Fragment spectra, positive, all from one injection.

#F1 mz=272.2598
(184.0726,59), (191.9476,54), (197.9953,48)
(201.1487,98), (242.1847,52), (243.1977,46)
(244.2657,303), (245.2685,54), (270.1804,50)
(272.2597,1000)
Tentative composition C16H34NO2+. A better scan would help confirm this. Elutes at 7.8 min.

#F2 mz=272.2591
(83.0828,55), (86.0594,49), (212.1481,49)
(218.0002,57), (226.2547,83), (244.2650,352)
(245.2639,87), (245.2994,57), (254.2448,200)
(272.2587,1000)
Tentative composition C16H34NO2+. Elutes at 7.8 min.

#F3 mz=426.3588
(85.0285,126) [C4H5O2+], (86.0312,8), (121.1008,13) [C9H13+]
(144.1023,13) [C7H14NO2+], (172.8476,6), (265.2550,10)
(283.1938,11), (367.2804,35), (368.2896,7)
(426.3595,1000) [C25H48NO4+ precursor]
Composition C25H48NO4+; not identified further. A better scan would help confirm this. (p = 0.97). Elutes at 7.9 min.

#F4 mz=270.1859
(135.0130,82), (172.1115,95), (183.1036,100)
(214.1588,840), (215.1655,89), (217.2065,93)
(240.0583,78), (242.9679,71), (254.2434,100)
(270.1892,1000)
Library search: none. Tentative formulas, best first: C18H24NO+ (score 0.71, explains 35%). If right, neutral C18H23NO, [M+H]+. Under C18H24NO+: fragments: 214.1588 C15H20N+, 172.1115 C12H14N+. Elutes at 8.0 min.

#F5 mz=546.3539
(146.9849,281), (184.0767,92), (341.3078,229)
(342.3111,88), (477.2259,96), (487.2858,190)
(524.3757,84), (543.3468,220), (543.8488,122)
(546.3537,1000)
A weak lead: LPC 18:0 or its isomer PC O-18:0, C26H54NO7P, [M+Na]+. Elutes at 8.0 min.

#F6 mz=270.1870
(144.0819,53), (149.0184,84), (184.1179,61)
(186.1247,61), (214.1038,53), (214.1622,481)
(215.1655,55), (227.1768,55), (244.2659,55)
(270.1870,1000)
Composition C18H24NO+; not identified further. A better scan would help confirm this. Elutes at 8.0 min.

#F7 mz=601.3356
(104.1087,114), (155.0123,112), (184.0742,203) [C9H12O4+•]
(341.3049,1000) [C21H41O3+], (342.3108,312), (565.3137,73) [C27H50O10P+]
(583.2754,49), (583.3289,313), (584.3430,63)
(598.3885,180)
Likely the lipid LPI 18:0 (C27H53O12P, [M+H]+). A better scan would help confirm this. (p = 0.73). Elutes at 8.0 min.

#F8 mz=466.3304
(155.0104,34) [C3H8O5P+], (184.0732,44) [C5H15NO4P+], (294.3159,399) [C20H40N+]
(295.3254,54), (312.3331,115), (313.3287,59)
(392.2884,56), (409.7506,37), (448.3116,46)
(466.3319,1000) [C23H49NO6P+ precursor]
Likely the lipid LPE O-18:1 (C23H48NO6P, [M+H]+). (p = 0.74). Elutes at 8.4 min.

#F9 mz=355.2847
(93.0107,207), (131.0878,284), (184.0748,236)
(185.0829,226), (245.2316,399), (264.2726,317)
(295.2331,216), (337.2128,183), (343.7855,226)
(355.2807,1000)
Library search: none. Formula: undetermined. Elutes at 8.5 min.

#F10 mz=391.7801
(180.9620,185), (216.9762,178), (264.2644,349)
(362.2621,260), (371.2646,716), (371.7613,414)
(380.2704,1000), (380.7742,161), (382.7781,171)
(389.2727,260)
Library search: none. Formula: undetermined. Elutes at 8.6 min.

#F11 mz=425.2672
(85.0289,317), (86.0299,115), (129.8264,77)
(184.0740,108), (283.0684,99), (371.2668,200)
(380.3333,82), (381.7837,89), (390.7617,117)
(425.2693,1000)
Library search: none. Formula: undetermined. Small ions: 85.0289 C4H5O2+. Elutes at 8.6 min.

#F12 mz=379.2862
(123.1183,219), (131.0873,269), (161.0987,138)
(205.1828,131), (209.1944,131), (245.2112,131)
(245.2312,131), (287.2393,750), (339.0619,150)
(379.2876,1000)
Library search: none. Formula: undetermined. Elutes at 8.7 min.

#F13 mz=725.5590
(184.0746,566) [C5H15NO4P+], (264.2715,176), (274.0926,160)
(292.0904,121), (361.2759,207), (364.2653,119) [C25H34NO+]
(542.4934,207) [C36H64NO2+], (666.4883,303) [C38H69NO6P+], (722.5673,130)
(725.5595,1000) [C41H78N2O6P+ precursor]
Tentative composition C41H78N2O6P+. (p = 0.68). Elutes at 8.7 min.

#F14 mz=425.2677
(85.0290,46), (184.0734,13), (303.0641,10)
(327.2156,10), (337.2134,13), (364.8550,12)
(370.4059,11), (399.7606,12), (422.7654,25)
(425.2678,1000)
Tentative composition C25H38NaO4+. This ion alone may not settle the call. Elutes at 8.7 min.

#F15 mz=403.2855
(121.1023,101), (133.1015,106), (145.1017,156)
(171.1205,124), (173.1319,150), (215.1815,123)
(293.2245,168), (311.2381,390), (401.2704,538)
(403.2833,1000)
Tentative composition C25H39O4+. Elutes at 8.7 min.

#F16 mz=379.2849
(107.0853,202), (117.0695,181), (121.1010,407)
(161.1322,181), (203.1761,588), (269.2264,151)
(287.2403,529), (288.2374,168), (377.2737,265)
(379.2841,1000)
Tentative composition C23H39O4+. Much of the strong signal is not assigned to this ion. Elutes at 8.7 min.

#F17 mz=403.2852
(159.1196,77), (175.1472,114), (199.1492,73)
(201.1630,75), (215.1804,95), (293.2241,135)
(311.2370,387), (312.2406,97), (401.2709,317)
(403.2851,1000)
Tentative composition C25H39O4+. Elutes at 8.7 min.

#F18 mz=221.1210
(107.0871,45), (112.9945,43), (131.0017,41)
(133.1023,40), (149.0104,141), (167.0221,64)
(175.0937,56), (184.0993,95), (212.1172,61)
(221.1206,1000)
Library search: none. Formula: undetermined. Elutes at 8.7 min.

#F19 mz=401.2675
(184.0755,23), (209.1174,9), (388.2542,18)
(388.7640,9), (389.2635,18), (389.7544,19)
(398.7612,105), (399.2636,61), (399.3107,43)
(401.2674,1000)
Tentative composition C23H38NaO4+. This ion alone may not settle the call. Elutes at 8.8 min.

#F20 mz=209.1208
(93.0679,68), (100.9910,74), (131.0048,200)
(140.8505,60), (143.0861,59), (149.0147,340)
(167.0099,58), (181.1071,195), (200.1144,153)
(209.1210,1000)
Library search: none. Formula: undetermined. Small ions: 143.0861 C11H11+. Elutes at 8.8 min.

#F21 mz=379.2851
(119.0852,135) [C9H11+], (161.1329,107) [C12H17+], (175.1483,119) [C13H19+]
(189.1641,114) [C14H21+], (203.1788,151) [C15H23+], (245.2285,164)
(269.2256,206) [C20H29+], (287.2383,566) [C20H31O+], (288.2419,129)
(379.2851,1000) [C23H39O4+ precursor]
C23H39O4+; most likely C23H38O4 as [M+H]+. No structure assigned. (p = 0.95). Elutes at 8.8 min.

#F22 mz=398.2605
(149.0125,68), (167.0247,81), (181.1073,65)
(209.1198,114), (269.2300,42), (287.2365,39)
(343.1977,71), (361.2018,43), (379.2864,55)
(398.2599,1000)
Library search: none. Formula: undetermined. Elutes at 8.8 min.

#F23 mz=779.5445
(184.0740,119) [C9H12O4+•], (398.2618,205) [C29H34O+•], (398.7579,74)
(401.2675,1000), (402.2711,227), (403.2721,39)
(587.4005,44), (587.9025,40), (588.4050,45)
A weak lead: MG 20:4, C23H38O4, [2M+Na]+. This ion alone may not settle the call. (p = 0.81). Elutes at 8.8 min.

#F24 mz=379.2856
(121.1006,75) [C9H13+], (133.0999,79), (147.1158,84)
(149.0954,84) [C10H13O+], (189.1651,111) [C14H21+], (203.1785,192)
(269.2285,253), (287.2362,643) [C20H31O+], (288.2372,90)
(379.2850,1000) [C23H39O4+ precursor]
A weak lead: MG 20:4, C23H38O4, [M+H]+. A better scan would help confirm this. (p = 0.54). Elutes at 8.8 min.

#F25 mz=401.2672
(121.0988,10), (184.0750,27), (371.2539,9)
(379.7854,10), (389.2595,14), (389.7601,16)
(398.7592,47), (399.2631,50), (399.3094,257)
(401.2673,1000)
Tentative composition C23H38NaO4+. This ion alone may not settle the call. Elutes at 8.8 min.

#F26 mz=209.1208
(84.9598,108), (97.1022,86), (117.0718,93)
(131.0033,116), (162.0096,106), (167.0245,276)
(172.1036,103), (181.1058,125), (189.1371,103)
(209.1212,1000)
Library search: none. Formula: undetermined. Elutes at 8.8 min.

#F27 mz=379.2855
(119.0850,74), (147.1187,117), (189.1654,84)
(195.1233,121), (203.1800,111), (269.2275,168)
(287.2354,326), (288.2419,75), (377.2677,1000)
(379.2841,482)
Tentative composition C23H39O4+. A better scan would help confirm this. Elutes at 8.8 min.

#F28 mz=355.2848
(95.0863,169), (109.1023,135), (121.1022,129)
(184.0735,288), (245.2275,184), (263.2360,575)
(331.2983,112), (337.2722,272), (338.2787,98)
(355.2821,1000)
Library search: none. Formula: undetermined. Small ions: 121.1022 C9H13+, 95.0863 C7H11+. Elutes at 8.8 min.

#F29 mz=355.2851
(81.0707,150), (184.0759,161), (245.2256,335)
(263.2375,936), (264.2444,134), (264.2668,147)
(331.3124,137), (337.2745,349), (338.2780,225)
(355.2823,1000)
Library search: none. Tentative formulas, best first: C21H39O4+ (score 0.92, explains 48%). If right, neutral C21H38O4, [M+H]+. Under C21H39O4+: fragment formulas: 337.2745 C21H37O3+, 263.2375 C18H31O+, 245.2256 C18H29+, 81.0707 C6H9+. Mass differences fit H2O to 337.2745. Elutes at 8.8 min.

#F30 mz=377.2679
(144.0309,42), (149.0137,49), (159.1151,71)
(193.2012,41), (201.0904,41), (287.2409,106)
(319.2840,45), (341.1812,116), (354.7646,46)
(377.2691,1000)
Tentative composition C23H37O4+. A better scan would help confirm this. Elutes at 8.9 min.

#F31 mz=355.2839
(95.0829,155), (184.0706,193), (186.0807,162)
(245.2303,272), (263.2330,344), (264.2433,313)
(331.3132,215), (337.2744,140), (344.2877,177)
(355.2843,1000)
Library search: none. Formula: undetermined. Mass differences fit H2O to 337.2744. Elutes at 8.9 min.

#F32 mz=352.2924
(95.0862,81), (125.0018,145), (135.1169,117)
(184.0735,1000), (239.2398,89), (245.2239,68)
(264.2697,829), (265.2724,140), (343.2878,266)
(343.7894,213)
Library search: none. Formula: undetermined. Small ions: 135.1169 C10H15+, 95.0862 C7H11+. Elutes at 8.9 min.

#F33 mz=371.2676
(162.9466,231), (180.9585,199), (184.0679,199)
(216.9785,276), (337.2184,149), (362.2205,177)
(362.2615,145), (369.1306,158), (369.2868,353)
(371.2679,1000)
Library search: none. Formula: undetermined. Elutes at 8.9 min.

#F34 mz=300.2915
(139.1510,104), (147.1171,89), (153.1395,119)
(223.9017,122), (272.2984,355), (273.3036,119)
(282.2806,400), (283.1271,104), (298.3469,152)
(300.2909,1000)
Composition C18H38NO2+; not identified further. A better scan would help confirm this. Elutes at 8.9 min.

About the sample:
Species: Mus musculus
Mass spectrometer: Bruker impact HD (Q-TOF)
Preparation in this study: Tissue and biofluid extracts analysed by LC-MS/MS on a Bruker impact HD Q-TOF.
Material: fetal intestine
Treatment: saline (vehicle control)
Time: embryonic day 17.5
Study: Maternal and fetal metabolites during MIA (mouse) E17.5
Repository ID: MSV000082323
